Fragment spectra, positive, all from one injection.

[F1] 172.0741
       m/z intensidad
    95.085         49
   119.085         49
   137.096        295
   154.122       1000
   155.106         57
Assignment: No annotation. tR 501 s.

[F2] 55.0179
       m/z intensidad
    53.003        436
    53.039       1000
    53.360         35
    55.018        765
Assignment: Ion formula C3H3O+; adduct and structure open. Possibly formed in the source. tR 502 s.

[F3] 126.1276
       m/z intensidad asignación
    55.018         41
    55.055        161    C4H7+
    56.021         41
    56.058         96
    67.054        550    C5H7+
    69.034         46
    80.049        178
    80.057         58
    81.034         57
    81.070        109    C6H9+
    83.085         47   C6H11+
    84.044        136
    84.052         40
    84.081         74  C5H10N+
    84.960        261
    98.060        142
    99.044         46
   102.970         68
   108.044         56
   108.089         63
   109.101        352   C8H13+
   126.128       1000 C8H16N+ precursor
Assignment: Ion C8H16N+, likely [M+H]+ of C8H15N; structure open. Estimated probability 0.83. tR 503 s.

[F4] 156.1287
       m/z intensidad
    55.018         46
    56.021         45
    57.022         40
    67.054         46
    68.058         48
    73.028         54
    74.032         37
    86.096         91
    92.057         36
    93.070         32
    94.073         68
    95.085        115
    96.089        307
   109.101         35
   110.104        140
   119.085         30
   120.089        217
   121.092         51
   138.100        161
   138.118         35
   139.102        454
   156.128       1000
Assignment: Losses from the precursor: NH3 to 139.102. tR 503 s.

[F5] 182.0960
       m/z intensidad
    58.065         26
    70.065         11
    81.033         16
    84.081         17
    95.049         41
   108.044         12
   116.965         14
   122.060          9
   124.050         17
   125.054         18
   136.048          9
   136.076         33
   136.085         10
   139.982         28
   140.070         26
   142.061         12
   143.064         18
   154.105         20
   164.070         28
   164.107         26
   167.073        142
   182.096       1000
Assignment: Ion C13H12N+, likely [M+H]+ of C13H11N; structure open. tR 503 s.

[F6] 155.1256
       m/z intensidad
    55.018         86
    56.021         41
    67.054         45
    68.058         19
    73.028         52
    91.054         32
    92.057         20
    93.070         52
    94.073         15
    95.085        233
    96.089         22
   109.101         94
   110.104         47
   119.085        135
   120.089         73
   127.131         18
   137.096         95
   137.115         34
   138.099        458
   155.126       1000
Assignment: Ion formula C9H16NO+; adduct and structure open. What was isolated is the M+1 isotope of that ion. Estimated probability 0.98. tR 503 s.

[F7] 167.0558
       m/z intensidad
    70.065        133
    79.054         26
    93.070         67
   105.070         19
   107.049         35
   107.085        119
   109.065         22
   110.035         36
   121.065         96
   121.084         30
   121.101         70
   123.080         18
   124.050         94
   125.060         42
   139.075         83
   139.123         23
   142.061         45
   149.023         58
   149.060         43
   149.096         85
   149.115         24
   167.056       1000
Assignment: Ion formula probably C6H7N4O2+. This spectrum alone may not be enough to confirm it. tR 504 s.

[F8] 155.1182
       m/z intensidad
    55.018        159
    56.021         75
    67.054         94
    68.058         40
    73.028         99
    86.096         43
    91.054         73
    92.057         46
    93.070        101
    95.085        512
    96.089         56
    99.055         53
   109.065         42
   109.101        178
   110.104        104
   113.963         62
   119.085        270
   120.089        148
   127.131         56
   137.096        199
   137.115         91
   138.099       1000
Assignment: Small ions: 109.101 C8H13+, 99.055 C4H7N2O+, 95.085 C7H11+, 93.070 C7H9+, 67.054 C5H7+, 55.018 C3H3O+. tR 505 s.

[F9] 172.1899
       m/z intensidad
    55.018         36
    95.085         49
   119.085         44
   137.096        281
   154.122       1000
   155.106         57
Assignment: Not annotated. tR 505 s.

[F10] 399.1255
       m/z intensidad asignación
   129.054         30
   199.021        157 C6H8NaO6+
   222.073        155
   223.058         33
   223.076        171 C15H11O2+
   223.094       1000 C10H16NaO4+
   223.114         37
   271.066         89 C8H15O10+
   337.112         46 C13H21O10+
   339.092         47
Assignment: Ion C16H24NaO10+, likely [M+Na]+ of C16H24O10; structure open. Estimated probability 0.89. tR 506 s.

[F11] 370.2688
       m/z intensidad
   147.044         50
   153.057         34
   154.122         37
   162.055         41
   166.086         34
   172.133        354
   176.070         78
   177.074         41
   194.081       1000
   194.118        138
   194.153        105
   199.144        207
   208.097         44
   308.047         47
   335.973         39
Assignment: Ranked ion formulas (unconfirmed): C19H36N3O4+ (score 0.50, explains 77%). Small ions: 172.133 C9H18NO2+. tR 506 s.

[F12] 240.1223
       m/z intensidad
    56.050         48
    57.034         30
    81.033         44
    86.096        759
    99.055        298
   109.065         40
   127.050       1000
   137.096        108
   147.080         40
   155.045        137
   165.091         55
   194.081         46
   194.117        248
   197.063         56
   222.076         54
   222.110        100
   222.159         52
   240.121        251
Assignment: Ion formula C12H18NO4+; adduct and structure open. This scan alone may not settle the call. Much of the strong signal is not assigned to this ion. tR 506 s.

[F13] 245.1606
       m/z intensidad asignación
    55.018         51   C3H3O+
    79.054         90    C6H7+
    85.028        312  C4H5O2+
    86.096        135  C5H12N+
    93.070         75    C7H9+
   107.049        174   C7H7O+
   114.066       1000 C4H8N3O+
   121.065        660   C8H9O+
   139.075        229 C8H11O2+
   142.032        112
   149.060        533
   167.070        233 C7H9N3O2+•
   175.086         77
   181.097         41 C9H13N2O2+
   185.060         80
   185.081        198
   199.075         54
   203.082        112
   203.139         55 C9H19N2O3+
   217.087         48
   227.084        111
   245.160        430 C10H21N4O3+ precursor
Assignment: Ion C10H21N4O3+, likely [M+H]+ of C10H20N4O3; structure open. Likely class: Carboxylic acids and derivatives. This scan alone may not settle the call. Estimated probability 0.90. tR 508 s.
Chance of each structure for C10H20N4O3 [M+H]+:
CCC(C)C(NC(=O)CN(C)C(=N)N)C(=O)O: 9%
CC(C)CC(NC(=O)CN(C)C(=N)N)C(=O)O: 8%
none of these: 83%

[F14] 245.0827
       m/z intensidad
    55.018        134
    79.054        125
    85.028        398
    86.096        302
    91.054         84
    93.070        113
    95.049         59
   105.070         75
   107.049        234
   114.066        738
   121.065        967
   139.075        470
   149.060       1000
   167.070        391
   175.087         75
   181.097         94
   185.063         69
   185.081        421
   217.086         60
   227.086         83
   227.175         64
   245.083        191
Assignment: Small ions: 121.065 C8H9O+, 114.066 C4H8N3O+, 107.049 C7H7O+, 105.070 C8H9+, 95.049 C6H7O+, 93.070 C7H9+, 91.054 C7H7+, 85.028 C4H5O2+, 79.054 C6H7+, 55.018 C3H3O+. tR 510 s.

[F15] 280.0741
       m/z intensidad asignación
    84.044         52  C4H6NO+
    88.039        127 C3H6NO2+
   103.039         34
   130.050        533 C5H8NO3+ (piece *CC(NC(C)=O)C(=O)O)
   151.032       1000 C7H7N2S+ (piece *Sc1nc2ccccc2[nH]1)
   262.107         44
   280.074         31 C12H14N3O3S+ precursor
Assignment: Likely 2-acetamido-3-(1H-benzimidazol-2-ylsulfanyl)propanoic acid, CC(=O)NC(CSc1nc2ccccc2[nH]1)C(=O)O (C12H13N3O3S, [M+H]+). Estimated probability 0.75. tR 513 s.
Chance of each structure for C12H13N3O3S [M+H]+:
2-acetamido-3-(1H-benzimidazol-2-ylsulfanyl)propanoic acid, CC(=O)NC(CSc1nc2ccccc2[nH]1)C(=O)O: 75%
none of these: 25%

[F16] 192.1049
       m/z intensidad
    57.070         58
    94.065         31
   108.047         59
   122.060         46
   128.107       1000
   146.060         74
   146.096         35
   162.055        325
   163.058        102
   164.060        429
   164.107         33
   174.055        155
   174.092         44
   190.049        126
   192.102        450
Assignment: Ion C8H18NO2S+, likely [M+H]+ of C8H17NO2S; structure open. tR 513 s.

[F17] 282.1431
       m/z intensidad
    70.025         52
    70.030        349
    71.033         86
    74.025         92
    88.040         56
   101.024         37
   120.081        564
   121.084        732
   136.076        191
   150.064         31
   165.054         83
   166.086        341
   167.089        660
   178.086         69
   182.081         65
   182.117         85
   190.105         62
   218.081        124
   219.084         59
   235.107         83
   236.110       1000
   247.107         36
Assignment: Small ions: 136.076 C8H10NO+, 120.081 C8H10N+. tR 513 s.

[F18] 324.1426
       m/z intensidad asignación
    60.081        108  C3H10N+
    85.028        257  C4H5O2+
    90.055         12
   113.903         10
   121.028        329  C7H5O2+
   144.102         38 C7H14NO2+
   163.039         59  C9H7O3+
   181.049        128  C9H9O4+
   207.111         16
   265.070         60 C13H13O6+
   278.149         41
   324.144       1000 C16H22NO6+ precursor
Assignment: Ion formula probably C16H22NO6+. Estimated probability 0.88. tR 514 s.

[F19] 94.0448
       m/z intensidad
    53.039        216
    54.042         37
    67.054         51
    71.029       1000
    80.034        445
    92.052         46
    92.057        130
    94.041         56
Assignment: Unknown. tR 514 s.

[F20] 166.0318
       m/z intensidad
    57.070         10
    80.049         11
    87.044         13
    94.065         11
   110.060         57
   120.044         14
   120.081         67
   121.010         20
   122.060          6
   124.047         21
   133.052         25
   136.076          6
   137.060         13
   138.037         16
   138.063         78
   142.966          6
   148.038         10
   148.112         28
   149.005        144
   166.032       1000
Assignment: Ion C8H8NOS+, likely [M+H]+ of C8H7NOS; structure open. tR 517 s.

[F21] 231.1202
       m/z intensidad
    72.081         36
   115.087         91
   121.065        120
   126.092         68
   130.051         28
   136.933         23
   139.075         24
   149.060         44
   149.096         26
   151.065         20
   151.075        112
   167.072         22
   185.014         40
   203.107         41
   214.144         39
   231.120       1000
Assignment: Ion formula C9H20NaO5+; adduct and structure open. Another ion of the same compound would help confirm this. tR 518 s.

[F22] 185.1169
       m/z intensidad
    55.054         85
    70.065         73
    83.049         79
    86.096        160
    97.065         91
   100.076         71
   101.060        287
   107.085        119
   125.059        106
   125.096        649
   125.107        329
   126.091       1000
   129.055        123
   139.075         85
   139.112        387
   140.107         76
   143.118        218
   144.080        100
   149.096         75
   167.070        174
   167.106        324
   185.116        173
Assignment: Losses from the precursor: H2O to 167.106, CH2O2 to 139.112, C4H8 to 129.055, C2H4O2 to 125.096. Small ions: 143.118 C7H15N2O+, 140.107 C8H14NO+, 139.112 C9H15O+, 129.055 C6H9O3+, 126.091 C7H12NO+, 125.107 C7H13N2+, 125.096 C8H13O+, 125.059 C7H9O2+, 107.085 C8H11+, 101.060 C5H9O2+, 97.065 C6H9O+, 83.049 C5H7O+, 55.054 C4H7+. tR 523 s.

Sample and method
Source: Homo sapiens
Treatment: smokers
Material: urine
Method: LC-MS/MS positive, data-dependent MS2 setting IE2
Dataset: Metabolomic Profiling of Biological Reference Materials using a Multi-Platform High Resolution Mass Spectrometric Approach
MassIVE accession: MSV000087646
